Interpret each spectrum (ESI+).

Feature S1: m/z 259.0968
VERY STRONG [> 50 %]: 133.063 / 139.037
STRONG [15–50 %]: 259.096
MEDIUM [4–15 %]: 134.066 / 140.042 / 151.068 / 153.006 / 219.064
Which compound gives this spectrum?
Ion formula probably C15H15O4+. Another ion of the same compound would help confirm this. Some main peaks are unassigned, so the spectrum may be mixed. tR 2.6 min.

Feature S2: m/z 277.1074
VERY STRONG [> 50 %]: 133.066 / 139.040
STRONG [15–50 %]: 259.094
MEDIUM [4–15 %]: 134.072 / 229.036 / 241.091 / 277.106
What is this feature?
C15H17O5+; most likely C15H16O5 as [M+H]+. No structure assigned. This scan alone may not settle the call. (p = 0.75). tR 2.7 min.
Peaks:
133.066 C9H9O+ (loss of C6H8O4)
139.040 C7H7O3+ (loss of C8H10O2)
277.106 C15H17O5+ precursor

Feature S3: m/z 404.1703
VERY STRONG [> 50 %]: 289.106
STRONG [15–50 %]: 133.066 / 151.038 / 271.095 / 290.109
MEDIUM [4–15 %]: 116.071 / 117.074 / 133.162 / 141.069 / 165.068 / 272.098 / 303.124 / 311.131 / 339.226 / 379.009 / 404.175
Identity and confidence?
Ion formula probably C21H26NO7+. (p = 0.79). tR 2.7 min.
Peaks:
116.071 C5H10NO2+
133.066 C9H9O+
151.038 C8H7O3+
271.095 C16H15O4+ (loss of C5H11NO3)
289.106 C16H17O5+ (loss of C5H9NO2)
303.124 C17H19O5+ (loss of C4H7NO2)
404.175 C21H26NO7+ precursor

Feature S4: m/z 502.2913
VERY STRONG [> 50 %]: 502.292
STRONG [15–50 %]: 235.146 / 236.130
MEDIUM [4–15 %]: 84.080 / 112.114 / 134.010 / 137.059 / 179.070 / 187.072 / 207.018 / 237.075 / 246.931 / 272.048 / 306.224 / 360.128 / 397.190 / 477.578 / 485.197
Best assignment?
Ion formula probably C27H40N3O6+. This scan alone may not settle the call. (p = 0.77). tR 2.7 min.
Peaks:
84.080 C5H10N+
134.010 C3H4NO5+
179.070 C10H11O3+
187.072 C7H11N2O4+
237.075 C12H13O5+
306.224 C22H28N+ (loss of C5H12N2O6)
502.292 C27H40N3O6+ precursor

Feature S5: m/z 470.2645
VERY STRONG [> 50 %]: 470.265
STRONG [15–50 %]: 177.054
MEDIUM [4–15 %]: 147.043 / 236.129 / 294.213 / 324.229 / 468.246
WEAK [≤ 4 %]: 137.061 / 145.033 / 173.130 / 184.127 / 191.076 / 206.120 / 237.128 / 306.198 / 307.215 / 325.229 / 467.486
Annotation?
C26H36N3O5+; most likely C26H35N3O5 as [M+H]+. No structure assigned. This scan alone may not settle the call. (p = 0.72). tR 2.7 min.
Peaks:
147.043 C9H7O2+
236.129 C13H18NO3+
237.128 C17H17O+
306.198 C20H24N3+ (loss of C6H12O5)
307.215 C21H27N2+ (loss of C5H9NO5)
324.229 C17H30N3O3+ (loss of C9H6O2)
325.229 C21H29N2O+ (loss of C5H7NO4)
470.265 C26H36N3O5+ precursor

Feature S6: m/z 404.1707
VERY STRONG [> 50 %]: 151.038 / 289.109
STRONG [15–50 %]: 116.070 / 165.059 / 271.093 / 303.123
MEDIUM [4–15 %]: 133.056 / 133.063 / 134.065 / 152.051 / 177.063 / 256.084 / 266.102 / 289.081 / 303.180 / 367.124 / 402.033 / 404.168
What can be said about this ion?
Ion formula probably C21H26NO7+. (p = 0.55). tR 2.7 min.
Peaks:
116.070 C5H10NO2+
151.038 C8H7O3+
152.051 C11H6N+
256.084 C11H14NO6+ (loss of C10H12O)
266.102 C13H16NO5+ (loss of C8H10O2)
303.123 C17H19O5+ (loss of C4H7NO2)
404.168 C21H26NO7+ precursor

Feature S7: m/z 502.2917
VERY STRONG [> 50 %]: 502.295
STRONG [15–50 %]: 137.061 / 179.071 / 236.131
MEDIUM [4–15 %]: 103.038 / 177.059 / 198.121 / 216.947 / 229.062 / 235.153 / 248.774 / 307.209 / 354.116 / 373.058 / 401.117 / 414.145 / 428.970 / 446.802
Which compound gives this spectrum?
Ion formula probably C27H40N3O6+. This scan alone may not settle the call. tR 2.7 min.

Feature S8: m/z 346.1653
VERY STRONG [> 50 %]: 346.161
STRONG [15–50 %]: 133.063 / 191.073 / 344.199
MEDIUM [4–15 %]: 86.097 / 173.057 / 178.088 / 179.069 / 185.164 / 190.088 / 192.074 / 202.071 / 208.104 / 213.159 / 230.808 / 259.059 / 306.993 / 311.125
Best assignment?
Small ions: 86.097 C5H12N+. Commonly read as 86.097 (leucine or isoleucine immonium), though other structures fit. tR 2.8 min.

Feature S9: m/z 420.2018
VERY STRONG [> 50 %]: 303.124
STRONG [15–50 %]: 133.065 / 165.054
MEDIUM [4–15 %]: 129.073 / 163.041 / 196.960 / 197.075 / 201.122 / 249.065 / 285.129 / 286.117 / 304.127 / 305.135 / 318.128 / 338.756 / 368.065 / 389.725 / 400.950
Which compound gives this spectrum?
Ion formula probably C22H30NO7+. (p = 0.57). tR 2.8 min.
Peaks:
133.065 C9H9O+
165.054 C9H9O3+
285.129 C21H17O+ (loss of CH13NO6)
303.124 C17H19O5+ (loss of C5H11NO2)

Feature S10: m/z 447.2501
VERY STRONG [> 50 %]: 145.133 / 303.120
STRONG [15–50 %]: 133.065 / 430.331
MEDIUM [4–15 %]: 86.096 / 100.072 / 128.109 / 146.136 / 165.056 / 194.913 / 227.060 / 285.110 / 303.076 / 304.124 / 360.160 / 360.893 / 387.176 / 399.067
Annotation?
Tentative formulas, best first: C24H35N2O6+, score 0.17. Small ions: 86.096 C5H12N+. tR 2.9 min.

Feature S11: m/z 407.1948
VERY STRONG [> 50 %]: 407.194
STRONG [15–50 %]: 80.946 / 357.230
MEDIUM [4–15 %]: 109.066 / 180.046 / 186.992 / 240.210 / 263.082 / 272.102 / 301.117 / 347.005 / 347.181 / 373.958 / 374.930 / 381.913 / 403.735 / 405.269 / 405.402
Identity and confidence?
Ion formula probably C22H28N2NaO4+. Another ion of the same compound would help confirm this. tR 3.0 min.

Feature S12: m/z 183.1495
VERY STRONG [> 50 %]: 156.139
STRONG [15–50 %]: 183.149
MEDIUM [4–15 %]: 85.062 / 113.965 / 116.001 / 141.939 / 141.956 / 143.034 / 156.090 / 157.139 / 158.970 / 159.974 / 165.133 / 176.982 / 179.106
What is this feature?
C10H19N2O+; most likely C10H18N2O as [M+H]+. No structure assigned. This scan alone may not settle the call. (p = 0.90). tR 3.0 min.
Peaks:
156.139 C9H18NO+ (loss of HCN)
183.149 C10H19N2O+ precursor

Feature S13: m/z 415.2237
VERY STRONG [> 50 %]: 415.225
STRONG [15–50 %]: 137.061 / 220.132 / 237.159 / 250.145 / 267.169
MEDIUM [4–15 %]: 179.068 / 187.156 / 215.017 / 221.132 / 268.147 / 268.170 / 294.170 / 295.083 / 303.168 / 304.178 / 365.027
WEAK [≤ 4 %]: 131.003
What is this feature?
C23H31N2O5+; most likely C23H30N2O5 as [M+H]+. No structure assigned. This scan alone may not settle the call. (p = 0.90). tR 3.1 min.
Possible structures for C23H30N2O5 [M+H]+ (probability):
COc1cc(CCC(=O)NCCCCNC(=O)CCc2ccc(O)cc2)ccc1O (in silico), p=0.15
something else, p=0.85
Peaks:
137.061 C8H9O2+
237.159 C13H21N2O2+ (loss of C10H10O3)
250.145 C14H20NO3+ (loss of C9H11NO2)
267.169 C14H23N2O3+ (loss of C9H8O2)
294.170 C16H24NO4+ (loss of C7H7NO)
415.225 C23H31N2O5+ precursor

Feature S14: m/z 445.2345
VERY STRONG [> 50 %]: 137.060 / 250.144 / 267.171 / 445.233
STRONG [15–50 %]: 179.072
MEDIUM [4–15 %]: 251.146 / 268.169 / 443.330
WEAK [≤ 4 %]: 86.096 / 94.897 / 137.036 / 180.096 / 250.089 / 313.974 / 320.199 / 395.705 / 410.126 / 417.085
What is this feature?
[M+H]+ of C24H32N2O6; best candidate, uncertain: JBIR-94, COc1cc(CCC(=O)NCCCCNC(=O)CCc2ccc(O)c(OC)c2)ccc1O. (p = 0.58). tR 3.1 min.
Possible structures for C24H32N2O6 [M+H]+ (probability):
JBIR-94, COc1cc(CCC(=O)NCCCCNC(=O)CCc2ccc(O)c(OC)c2)ccc1O, p=0.58
COc1ccc(CCC(=O)NCCCCNC(=O)CCc2ccc(OC)c(O)c2)cc1O (in silico), p=0.03
something else, p=0.39
Peaks:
86.096 C5H12N+
137.036 C6H5N2O2+
137.060 C8H9O2+
179.072 C10H11O3+
250.144 C14H20NO3+ (loss of C10H13NO3)
267.171 C14H23N2O3+ (loss of C10H10O3)
268.169 C18H22NO+ (loss of C6H11NO5)
320.199 C22H26NO+ (loss of C2H7NO5)
445.233 C24H33N2O6+ precursor

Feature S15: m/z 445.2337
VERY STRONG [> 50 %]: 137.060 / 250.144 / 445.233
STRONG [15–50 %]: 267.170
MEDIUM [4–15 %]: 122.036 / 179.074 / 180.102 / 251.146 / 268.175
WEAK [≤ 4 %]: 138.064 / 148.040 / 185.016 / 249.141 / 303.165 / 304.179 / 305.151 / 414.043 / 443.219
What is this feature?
[M+H]+ of C24H32N2O6; best candidate, uncertain: JBIR-94, COc1cc(CCC(=O)NCCCCNC(=O)CCc2ccc(O)c(OC)c2)ccc1O. (p = 0.51). tR 3.1 min.
Possible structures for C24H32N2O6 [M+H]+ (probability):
JBIR-94, COc1cc(CCC(=O)NCCCCNC(=O)CCc2ccc(O)c(OC)c2)ccc1O, p=0.51
something else, p=0.49
Peaks:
137.060 C8H9O2+
148.040 C8H6NO2+
180.102 C10H14NO2+
250.144 C14H20NO3+ (loss of C10H13NO3)
267.170 C14H23N2O3+ (loss of C10H10O3)
305.151 C16H21N2O4+ (loss of C8H12O2)
445.233 C24H33N2O6+ precursor

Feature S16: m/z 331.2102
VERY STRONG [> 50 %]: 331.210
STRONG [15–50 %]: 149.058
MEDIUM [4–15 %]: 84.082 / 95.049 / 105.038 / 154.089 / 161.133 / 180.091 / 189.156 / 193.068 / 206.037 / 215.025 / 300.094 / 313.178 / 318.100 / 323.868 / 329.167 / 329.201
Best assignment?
Small ions: 161.133 C12H17+, 84.082 C5H10N+. tR 3.1 min.

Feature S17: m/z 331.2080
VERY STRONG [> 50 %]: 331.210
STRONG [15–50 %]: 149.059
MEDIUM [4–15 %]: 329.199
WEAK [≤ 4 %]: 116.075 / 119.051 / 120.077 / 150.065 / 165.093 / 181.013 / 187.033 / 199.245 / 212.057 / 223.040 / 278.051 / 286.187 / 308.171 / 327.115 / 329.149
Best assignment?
Precursor loses CH3NO to 286.187. tR 3.2 min.

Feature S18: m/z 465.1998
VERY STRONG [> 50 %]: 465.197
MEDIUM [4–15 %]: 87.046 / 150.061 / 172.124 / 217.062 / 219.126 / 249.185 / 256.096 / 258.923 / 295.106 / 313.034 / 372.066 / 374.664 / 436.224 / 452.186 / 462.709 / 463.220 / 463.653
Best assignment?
Ion formula C24H30N2NaO6+; adduct and structure open. Another ion of the same compound would help confirm this. tR 3.2 min.

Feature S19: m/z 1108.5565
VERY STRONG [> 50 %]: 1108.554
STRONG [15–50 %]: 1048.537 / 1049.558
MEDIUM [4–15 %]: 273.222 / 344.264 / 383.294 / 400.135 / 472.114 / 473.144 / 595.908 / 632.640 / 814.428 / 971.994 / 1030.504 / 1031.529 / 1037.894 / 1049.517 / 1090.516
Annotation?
Ion formula probably C52H86NO24+. This scan alone may not settle the call. (p = 0.73). tR 3.2 min.
Peaks:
273.222 C19H29O+
383.294 C26H39O2+
400.135 C28H18NO2+
473.144 C24H25O10+
1030.504 C46H80NO24+ (loss of C6H6)
1031.529 C47H83O24+ (loss of C5H3N)
1048.537 C50H82NO22+ (loss of C2H4O2)
1049.517 C50H81O23+ (loss of C2H5NO)
1049.558 C51H85O22+ (loss of CHNO2)
1108.554 C52H86NO24+ precursor

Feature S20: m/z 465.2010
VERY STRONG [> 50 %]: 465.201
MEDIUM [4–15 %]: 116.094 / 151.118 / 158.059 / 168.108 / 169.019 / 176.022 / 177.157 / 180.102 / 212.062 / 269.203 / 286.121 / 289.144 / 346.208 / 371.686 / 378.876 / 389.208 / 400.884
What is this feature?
Ion formula probably C24H30N2NaO6+. Another ion of the same compound would help confirm this. tR 3.2 min.

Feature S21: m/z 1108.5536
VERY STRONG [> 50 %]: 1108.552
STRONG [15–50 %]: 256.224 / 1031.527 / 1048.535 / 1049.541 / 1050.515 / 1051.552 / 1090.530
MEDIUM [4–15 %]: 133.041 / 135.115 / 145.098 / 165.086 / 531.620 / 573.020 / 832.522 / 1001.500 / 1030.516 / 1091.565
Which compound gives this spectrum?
Ion formula probably C52H86NO24+. This scan alone may not settle the call. (p = 0.73). tR 3.2 min.
Peaks:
1001.500 C49H77O21+ (loss of C3H9NO3)
1030.516 C50H80NO21+ (loss of C2H6O3)
1031.527 C47H83O24+ (loss of C5H3N)
1048.535 C50H82NO22+ (loss of C2H4O2)
1050.515 C49H80NO23+ (loss of C3H6O)
1108.552 C52H86NO24+ precursor

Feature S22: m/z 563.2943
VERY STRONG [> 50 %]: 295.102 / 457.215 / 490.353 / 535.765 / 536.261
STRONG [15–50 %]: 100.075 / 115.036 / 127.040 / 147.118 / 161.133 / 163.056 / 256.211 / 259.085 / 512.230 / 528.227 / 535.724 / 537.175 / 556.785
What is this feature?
Small ions: 161.133 C12H17+. tR 3.2 min.

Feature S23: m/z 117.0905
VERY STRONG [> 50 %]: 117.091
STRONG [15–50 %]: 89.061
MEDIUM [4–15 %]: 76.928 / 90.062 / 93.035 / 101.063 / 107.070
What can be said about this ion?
Ion formula C6H13O2+; adduct and structure open. This scan alone may not settle the call. tR 3.2 min.

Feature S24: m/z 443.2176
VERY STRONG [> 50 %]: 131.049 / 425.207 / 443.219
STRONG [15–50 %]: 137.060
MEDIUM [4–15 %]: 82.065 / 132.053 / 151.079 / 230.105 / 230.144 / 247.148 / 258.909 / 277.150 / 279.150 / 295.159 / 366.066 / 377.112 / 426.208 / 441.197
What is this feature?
Ion formula probably C24H31N2O6+. (p = 0.55). tR 3.4 min.
Peaks:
82.065 C5H8N+
131.049 C9H7O+
137.060 C8H9O2+
247.148 C19H19+ (loss of C5H12N2O6)
279.150 C18H19N2O+ (loss of C6H12O5)
425.207 C24H29N2O5+ (loss of H2O)
443.219 C24H31N2O6+ precursor

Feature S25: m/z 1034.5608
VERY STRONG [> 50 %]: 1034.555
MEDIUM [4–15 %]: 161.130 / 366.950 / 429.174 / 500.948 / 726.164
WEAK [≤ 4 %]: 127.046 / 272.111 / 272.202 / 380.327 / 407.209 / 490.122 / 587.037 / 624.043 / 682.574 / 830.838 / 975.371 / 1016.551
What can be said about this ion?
Ion formula C50H84NO21+; adduct and structure open. This scan alone may not settle the call. tR 3.5 min.

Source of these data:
Organism or sample type: Homo sapiens
Acquired on: impact
Method: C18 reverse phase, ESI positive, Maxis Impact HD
Extract: ethanol-water (9:1)
Material: feces
Clinical group: healthy
Time: day 2
Title: Malawi Legume Study
Tags: Stool, metabolomics
